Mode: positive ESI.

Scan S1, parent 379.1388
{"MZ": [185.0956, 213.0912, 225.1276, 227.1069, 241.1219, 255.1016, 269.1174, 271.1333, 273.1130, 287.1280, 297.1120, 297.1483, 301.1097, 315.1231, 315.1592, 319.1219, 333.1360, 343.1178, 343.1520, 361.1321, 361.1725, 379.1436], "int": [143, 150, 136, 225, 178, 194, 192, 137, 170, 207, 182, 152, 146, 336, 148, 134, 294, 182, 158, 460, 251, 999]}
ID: Unknown. tR 4.2 min.

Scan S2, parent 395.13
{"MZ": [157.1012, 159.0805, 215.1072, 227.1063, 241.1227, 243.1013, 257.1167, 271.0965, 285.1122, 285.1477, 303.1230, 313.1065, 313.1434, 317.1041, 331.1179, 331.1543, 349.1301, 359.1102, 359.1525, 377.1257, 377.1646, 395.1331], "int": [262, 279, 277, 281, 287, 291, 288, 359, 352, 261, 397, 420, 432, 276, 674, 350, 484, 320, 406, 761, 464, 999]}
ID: Unknown. tR 4.2 min.

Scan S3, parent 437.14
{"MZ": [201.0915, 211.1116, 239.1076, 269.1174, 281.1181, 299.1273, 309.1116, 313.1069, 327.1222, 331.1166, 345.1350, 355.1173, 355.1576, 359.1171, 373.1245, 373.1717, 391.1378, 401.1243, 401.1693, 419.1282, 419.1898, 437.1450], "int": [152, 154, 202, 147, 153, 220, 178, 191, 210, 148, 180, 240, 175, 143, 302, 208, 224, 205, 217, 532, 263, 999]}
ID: Likely metal adduct ion. tR 4.3 min.

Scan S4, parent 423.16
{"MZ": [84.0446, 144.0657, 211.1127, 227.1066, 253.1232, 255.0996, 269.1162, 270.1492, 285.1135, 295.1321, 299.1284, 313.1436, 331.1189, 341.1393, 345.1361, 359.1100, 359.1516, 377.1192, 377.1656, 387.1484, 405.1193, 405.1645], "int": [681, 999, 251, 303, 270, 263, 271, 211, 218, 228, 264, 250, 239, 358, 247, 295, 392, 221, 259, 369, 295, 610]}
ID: Small ions: 144.0657 C6H10NO3+, 84.0446 C4H6NO+. tR 4.3 min.

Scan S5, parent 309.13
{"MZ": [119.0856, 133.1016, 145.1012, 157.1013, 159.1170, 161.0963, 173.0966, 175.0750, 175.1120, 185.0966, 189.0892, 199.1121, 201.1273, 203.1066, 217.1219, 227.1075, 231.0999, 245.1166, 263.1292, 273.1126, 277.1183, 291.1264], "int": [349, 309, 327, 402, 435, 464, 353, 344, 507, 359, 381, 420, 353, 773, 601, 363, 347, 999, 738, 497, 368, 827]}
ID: Small ions: 159.1170 C12H15+, 133.1016 C10H13+, 119.0856 C9H11+. tR 4.4 min.

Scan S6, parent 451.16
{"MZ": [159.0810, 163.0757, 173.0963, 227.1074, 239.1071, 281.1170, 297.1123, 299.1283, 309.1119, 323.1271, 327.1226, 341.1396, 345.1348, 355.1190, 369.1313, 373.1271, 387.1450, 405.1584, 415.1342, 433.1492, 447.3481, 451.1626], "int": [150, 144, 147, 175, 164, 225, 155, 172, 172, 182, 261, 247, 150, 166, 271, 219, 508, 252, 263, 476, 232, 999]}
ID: No confident match or formula. tR 4.4 min.

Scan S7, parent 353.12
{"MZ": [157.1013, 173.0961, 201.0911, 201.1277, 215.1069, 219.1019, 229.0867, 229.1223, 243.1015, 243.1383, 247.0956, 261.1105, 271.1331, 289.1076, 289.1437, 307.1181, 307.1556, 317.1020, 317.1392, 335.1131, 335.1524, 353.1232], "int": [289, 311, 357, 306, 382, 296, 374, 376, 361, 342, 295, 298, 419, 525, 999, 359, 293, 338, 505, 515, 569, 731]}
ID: Likely calcium adduct ion: CaC15H25N2O3S+. tR 4.5 min.

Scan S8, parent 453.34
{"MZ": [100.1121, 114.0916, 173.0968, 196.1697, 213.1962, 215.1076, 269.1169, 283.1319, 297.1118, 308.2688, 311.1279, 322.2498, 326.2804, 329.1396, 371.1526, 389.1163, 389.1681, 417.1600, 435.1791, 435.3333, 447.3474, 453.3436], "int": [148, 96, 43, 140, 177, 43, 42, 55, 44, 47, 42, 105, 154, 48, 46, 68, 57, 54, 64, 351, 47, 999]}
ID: Small ions: 114.0916 C6H12NO+, 100.1121 C6H14N+. tR 4.5 min.

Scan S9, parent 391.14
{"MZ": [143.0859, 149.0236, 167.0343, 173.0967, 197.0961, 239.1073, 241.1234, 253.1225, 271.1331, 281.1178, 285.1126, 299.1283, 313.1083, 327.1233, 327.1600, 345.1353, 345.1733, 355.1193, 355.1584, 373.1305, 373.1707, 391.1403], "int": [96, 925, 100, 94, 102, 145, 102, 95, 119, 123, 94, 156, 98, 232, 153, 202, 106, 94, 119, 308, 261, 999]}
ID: Small ions: 143.0859 C11H11+. tR 4.5 min.

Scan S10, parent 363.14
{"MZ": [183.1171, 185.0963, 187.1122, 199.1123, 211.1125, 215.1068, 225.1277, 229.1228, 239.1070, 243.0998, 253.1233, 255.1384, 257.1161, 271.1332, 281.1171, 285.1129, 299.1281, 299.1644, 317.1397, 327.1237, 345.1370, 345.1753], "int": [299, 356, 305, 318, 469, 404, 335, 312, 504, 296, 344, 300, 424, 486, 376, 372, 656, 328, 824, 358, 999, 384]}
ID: Unassigned. tR 4.6 min.

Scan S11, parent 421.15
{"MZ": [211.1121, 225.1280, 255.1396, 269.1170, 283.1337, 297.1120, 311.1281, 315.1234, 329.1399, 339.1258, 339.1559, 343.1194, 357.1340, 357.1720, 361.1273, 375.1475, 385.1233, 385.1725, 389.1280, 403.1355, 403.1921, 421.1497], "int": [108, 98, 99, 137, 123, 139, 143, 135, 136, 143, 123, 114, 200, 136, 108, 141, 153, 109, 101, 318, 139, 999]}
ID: No annotation. tR 4.7 min.

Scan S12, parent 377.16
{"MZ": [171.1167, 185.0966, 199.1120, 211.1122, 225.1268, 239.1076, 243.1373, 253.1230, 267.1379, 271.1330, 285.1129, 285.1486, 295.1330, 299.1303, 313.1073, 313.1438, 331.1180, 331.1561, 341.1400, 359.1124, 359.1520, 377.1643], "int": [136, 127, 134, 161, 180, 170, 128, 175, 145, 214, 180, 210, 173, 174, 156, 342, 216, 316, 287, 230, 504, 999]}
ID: Small ions: 171.1167 C13H15+. tR 4.8 min.

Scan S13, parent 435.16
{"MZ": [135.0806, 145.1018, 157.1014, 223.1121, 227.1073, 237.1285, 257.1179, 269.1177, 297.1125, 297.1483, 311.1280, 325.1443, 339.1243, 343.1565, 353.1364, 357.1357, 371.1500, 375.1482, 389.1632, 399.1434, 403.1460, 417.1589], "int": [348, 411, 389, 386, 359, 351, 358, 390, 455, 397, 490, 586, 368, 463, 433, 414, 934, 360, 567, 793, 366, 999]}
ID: Likely metal adduct ion. tR 4.8 min.

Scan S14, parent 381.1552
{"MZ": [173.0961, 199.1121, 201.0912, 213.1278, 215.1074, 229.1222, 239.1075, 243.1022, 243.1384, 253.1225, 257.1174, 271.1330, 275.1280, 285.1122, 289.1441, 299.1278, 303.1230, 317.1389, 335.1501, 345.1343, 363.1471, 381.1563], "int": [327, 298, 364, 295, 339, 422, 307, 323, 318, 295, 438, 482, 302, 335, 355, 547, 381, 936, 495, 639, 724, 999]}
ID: Not annotated. tR 4.8 min.

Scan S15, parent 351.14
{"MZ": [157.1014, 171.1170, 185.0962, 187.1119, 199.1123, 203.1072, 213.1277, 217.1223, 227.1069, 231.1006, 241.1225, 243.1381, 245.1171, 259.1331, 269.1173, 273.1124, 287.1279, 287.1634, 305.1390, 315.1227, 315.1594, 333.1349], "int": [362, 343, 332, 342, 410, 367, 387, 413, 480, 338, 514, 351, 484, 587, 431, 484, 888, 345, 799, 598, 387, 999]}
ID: Small ions: 171.1170 C13H15+. tR 4.9 min.

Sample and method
Source given for the study: environmental samples
Instrument: Q Exactive
Study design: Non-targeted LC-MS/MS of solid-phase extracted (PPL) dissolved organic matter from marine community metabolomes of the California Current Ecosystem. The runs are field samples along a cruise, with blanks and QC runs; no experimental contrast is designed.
Sample metadata: extract: PPL solid-phase extraction, methanol elution; material: seawater dissolved organic matter; method: C18 reverse phase, positive ESI, Q Exactive; latitude and longitude as deposited: 34.85 N, 121.47 W
Study: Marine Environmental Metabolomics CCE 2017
